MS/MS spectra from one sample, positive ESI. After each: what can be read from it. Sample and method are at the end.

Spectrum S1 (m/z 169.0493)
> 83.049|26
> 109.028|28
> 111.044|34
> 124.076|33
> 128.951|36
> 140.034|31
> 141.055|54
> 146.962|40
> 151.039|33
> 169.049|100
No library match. No formula scored well. Neutral losses: H2O to 151.039, CO to 141.055, C2H4O2 to 109.028, C3H2O3 to 83.049. Small ions: 141.055 C7H9O3+, 140.034 C6H6NO3+, 111.044 C6H7O2+, 109.028 C6H5O2+, 83.049 C5H7O+. It comes off at 36 s.

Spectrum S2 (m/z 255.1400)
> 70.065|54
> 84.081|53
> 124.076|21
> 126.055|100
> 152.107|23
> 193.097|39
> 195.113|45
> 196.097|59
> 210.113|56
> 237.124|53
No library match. No formula scored well. It comes off at 29 s.

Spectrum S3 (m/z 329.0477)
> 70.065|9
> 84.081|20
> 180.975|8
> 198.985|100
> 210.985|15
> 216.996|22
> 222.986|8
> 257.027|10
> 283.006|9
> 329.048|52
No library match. No formula scored well. Small ions: 84.081 C5H10N+, 70.065 C4H8N+. It comes off at 21 s.

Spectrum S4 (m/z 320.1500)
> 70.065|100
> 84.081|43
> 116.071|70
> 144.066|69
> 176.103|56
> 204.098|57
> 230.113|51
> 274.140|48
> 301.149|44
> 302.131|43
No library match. No formula scored well. Small ions: 144.066 C6H10NO3+, 116.071 C5H10NO2+, 84.081 C5H10N+, 70.065 C4H8N+. It comes off at 20 s.

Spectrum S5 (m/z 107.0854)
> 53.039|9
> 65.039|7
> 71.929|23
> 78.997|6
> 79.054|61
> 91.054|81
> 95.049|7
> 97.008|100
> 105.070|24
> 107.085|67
Composition C8H11+; not identified further. It comes off at 94 s.

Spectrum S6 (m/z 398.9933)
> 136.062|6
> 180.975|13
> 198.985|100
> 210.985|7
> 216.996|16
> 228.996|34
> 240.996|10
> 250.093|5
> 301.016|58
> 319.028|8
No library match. No formula scored well. Neutral losses: H3PO4 to 301.016. Small ions: 136.062 C5H6N5+. It comes off at 18 s.

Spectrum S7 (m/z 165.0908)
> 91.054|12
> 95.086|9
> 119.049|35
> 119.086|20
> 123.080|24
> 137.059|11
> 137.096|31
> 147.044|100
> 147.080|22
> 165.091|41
Composition C10H13O2+; not identified further. Estimated probability 0.98. It comes off at 104 s.
Fragment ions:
- 165.091 C10H13O2+ (precursor)
- 147.080 C10H11O+ (loss of H2O)
- 137.096 C9H13O+ (loss of CO)
- 137.059 C8H9O2+ (loss of C2H4)
- 123.080 C8H11O+ (loss of C2H2O)
- 119.086 C9H11+ (loss of CH2O2)
- 119.049 C8H7O+ (loss of C2H6O)
- 95.086 C7H11+ (loss of C3H2O2)
- 91.054 C7H7+ (loss of C3H6O2)

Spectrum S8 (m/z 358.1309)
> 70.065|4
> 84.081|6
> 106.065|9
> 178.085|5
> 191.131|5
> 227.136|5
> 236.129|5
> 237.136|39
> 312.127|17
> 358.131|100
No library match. No formula scored well. Neutral losses: CH2O2 to 312.127. Small ions: 106.065 C7H8N+, 84.081 C5H10N+, 70.065 C4H8N+. It comes off at 27 s.

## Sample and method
Organism: Homo sapiens
MS platform: Q Exactive
Study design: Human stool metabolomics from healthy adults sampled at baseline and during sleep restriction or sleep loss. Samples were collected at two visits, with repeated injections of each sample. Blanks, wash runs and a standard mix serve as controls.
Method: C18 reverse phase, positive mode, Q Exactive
Treatment: baseline (normal sleep)
Material: stool
Extract: ethanol-water (9:1)
Time: visit 1
Data set: ONR Primary - Stool
Accession: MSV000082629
